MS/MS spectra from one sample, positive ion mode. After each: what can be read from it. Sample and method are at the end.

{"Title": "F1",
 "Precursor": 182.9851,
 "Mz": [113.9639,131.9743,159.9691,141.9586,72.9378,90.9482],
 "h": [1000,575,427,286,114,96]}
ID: Likely inorganic or metal-containing ion. (p = 0.80). Eluted at 0.5 min.

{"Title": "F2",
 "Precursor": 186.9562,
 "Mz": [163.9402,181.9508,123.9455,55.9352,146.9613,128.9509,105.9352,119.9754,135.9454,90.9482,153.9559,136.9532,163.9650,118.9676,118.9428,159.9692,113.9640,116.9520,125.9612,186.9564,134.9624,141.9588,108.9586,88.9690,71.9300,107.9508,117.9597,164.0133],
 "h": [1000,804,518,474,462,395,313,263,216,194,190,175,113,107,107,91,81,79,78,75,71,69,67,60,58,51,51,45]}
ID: Likely inorganic or metal-containing ion. (p = 0.80). Eluted at 0.5 min.

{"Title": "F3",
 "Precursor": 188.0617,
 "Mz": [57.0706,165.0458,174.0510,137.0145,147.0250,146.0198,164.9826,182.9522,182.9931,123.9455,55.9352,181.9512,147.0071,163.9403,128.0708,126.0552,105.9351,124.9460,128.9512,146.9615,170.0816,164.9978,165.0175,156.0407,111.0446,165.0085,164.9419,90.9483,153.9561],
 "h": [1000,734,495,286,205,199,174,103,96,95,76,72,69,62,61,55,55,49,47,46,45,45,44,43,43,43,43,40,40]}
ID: Low-mass fragments fit 128.0708 C6H10NO2+, 126.0552 C6H8NO2+. Eluted at 0.5 min.

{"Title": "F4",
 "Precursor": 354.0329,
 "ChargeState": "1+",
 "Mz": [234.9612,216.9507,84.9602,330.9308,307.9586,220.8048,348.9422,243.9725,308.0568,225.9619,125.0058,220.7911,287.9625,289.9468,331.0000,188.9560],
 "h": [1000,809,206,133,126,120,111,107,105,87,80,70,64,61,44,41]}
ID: Likely inorganic or metal-containing ion. (p = 0.80). Eluted at 0.6 min.

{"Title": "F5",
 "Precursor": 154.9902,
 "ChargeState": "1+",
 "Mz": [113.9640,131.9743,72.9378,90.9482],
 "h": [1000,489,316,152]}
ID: Likely inorganic or metal-containing ion. (p = 0.80). Eluted at 0.6 min.

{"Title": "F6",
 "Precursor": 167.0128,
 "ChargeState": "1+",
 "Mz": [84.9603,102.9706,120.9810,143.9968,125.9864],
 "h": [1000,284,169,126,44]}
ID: Likely inorganic or metal-containing ion. (p = 0.80). Eluted at 0.6 min.

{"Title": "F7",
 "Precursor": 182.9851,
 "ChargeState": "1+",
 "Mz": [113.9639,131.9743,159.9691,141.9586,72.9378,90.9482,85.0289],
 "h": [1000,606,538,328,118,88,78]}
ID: Likely inorganic or metal-containing ion. (p = 0.80). Eluted at 0.6 min.

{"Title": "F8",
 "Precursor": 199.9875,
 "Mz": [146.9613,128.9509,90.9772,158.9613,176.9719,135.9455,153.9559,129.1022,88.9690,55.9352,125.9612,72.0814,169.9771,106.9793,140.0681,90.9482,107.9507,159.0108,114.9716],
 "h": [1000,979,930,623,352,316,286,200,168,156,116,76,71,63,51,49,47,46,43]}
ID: Likely inorganic or metal-containing ion. (p = 0.80). Eluted at 0.6 min.

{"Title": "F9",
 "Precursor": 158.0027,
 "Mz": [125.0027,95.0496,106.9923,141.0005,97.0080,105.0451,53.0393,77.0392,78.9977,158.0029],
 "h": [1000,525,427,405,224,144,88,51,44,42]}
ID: No annotation. Eluted at 0.7 min.

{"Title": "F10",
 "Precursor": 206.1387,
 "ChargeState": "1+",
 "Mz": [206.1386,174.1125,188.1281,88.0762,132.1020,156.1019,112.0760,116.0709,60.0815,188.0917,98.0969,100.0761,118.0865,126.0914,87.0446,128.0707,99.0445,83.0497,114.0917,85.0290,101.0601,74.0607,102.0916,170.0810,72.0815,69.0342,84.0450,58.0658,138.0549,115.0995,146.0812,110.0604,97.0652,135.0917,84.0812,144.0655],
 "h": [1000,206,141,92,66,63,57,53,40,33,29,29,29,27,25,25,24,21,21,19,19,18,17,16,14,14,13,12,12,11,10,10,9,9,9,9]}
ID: Ion C9H20NO4+, likely [M+H]+ of C9H19NO4; structure open. A better scan would help confirm this. (p = 0.85). Eluted at 0.7 min.
Candidates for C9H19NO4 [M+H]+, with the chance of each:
4-(dimethylamino)-2-methoxy-6-methyloxane-3,5-diol, COC1OC(C)C(O)C(N(C)C)C1O, p=16%
not listed, p=84%
Annotated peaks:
206.1386 C9H20NO4+ (precursor)
188.1281 C9H18NO3+ (loss of H2O)
174.1125 C8H16NO3+ (loss of CH4O)
156.1019 C8H14NO2+ (loss of CH6O2)
146.0812 C6H12NO3+ (loss of C3H8O)
144.0655 C6H10NO3+ (loss of C3H10O)
132.1020 C6H14NO2+ (loss of C3H6O2)
128.0707 C6H10NO2+ (loss of C3H10O2)
126.0914 C7H12NO+ (loss of C2H8O3)
118.0865 C5H12NO2+ (loss of C4H8O2)
116.0709 C5H10NO2+ (loss of C4H10O2)
114.0917 C6H12NO+ (loss of C3H8O3)
112.0760 C6H10NO+ (loss of C3H10O3)
110.0604 C6H8NO+ (loss of C3H12O3)
102.0916 C5H12NO+
101.0601 C5H9O2+
100.0761 C5H10NO+
99.0445 C5H7O2+
98.0969 C6H12N+
97.0652 C6H9O+
88.0762 C4H10NO+
87.0446 C4H7O2+
85.0290 C4H5O2+
84.0812 C5H10N+
84.0450 C4H6NO+
83.0497 C5H7O+
74.0607 C3H8NO+
72.0815 C4H10N+
69.0342 C4H5O+
60.0815 C3H10N+
58.0658 C3H8N+

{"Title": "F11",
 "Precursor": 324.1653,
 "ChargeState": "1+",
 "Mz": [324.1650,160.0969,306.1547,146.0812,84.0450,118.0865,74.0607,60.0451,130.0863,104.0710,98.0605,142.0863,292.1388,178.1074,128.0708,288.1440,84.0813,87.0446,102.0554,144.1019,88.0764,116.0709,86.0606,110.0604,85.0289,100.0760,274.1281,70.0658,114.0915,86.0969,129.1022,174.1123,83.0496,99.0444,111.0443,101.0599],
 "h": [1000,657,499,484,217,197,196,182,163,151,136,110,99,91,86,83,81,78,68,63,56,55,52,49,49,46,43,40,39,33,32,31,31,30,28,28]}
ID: Ion C13H26NO8+, likely [M+H]+ of C13H25NO8; structure open. A better scan would help confirm this. (p = 0.89). Eluted at 0.7 min.
Annotated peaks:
324.1650 C13H26NO8+ (precursor)
306.1547 C13H24NO7+ (loss of H2O)
292.1388 C12H22NO7+ (loss of CH4O)
288.1440 C13H22NO6+ (loss of 2 H2O)
274.1281 C12H20NO6+ (loss of CH6O2)
178.1074 C7H16NO4+
174.1123 C8H16NO3+
160.0969 C7H14NO3+
146.0812 C6H12NO3+
144.1019 C7H14NO2+
142.0863 C7H12NO2+
130.0863 C6H12NO2+
128.0708 C6H10NO2+
118.0865 C5H12NO2+
116.0709 C5H10NO2+
114.0915 C6H12NO+
111.0443 C6H7O2+
110.0604 C6H8NO+
104.0710 C4H10NO2+
102.0554 C4H8NO2+
101.0599 C5H9O2+
100.0760 C5H10NO+
99.0444 C5H7O2+
98.0605 C5H8NO+
88.0764 C4H10NO+
87.0446 C4H7O2+
86.0969 C5H12N+
86.0606 C4H8NO+
85.0289 C4H5O2+
84.0813 C5H10N+
84.0450 C4H6NO+
83.0496 C5H7O+
74.0607 C3H8NO+
70.0658 C4H8N+
60.0451 C2H6NO+

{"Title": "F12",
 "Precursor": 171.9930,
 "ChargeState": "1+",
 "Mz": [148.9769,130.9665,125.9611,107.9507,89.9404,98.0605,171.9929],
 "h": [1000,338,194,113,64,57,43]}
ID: Likely inorganic or metal-containing ion. (p = 0.80). Eluted at 0.7 min.

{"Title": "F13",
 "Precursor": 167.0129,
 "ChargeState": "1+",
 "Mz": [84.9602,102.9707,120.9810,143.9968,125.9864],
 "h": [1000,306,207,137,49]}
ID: Likely inorganic or metal-containing ion. (p = 0.80). Eluted at 0.7 min.

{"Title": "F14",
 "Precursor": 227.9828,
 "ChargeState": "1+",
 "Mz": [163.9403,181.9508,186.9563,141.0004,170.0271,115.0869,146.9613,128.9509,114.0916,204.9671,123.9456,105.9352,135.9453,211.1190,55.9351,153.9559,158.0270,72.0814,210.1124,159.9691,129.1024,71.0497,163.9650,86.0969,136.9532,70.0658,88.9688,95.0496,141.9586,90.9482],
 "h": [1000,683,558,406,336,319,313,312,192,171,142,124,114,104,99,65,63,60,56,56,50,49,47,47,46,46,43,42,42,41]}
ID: Likely inorganic or metal-containing ion. (p = 0.80). Eluted at 0.7 min.

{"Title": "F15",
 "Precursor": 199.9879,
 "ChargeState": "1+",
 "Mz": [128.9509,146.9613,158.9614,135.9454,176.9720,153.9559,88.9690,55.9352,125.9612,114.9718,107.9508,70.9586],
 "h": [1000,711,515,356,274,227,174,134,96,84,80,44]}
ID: Likely inorganic or metal-containing ion. (p = 0.80). Eluted at 0.7 min.

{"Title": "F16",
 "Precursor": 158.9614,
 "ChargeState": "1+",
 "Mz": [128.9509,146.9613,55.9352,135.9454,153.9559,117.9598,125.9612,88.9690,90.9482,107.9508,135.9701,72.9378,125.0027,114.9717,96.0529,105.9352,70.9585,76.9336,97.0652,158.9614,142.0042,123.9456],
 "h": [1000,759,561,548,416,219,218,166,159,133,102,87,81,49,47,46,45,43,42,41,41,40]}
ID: Likely inorganic or metal-containing ion. (p = 0.80). Eluted at 0.8 min.

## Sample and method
Source given for the study: environmental samples
Extract: PPL solid-phase extraction
Method: laboratory 8
Material: algae extract 45% in marine DOM
Data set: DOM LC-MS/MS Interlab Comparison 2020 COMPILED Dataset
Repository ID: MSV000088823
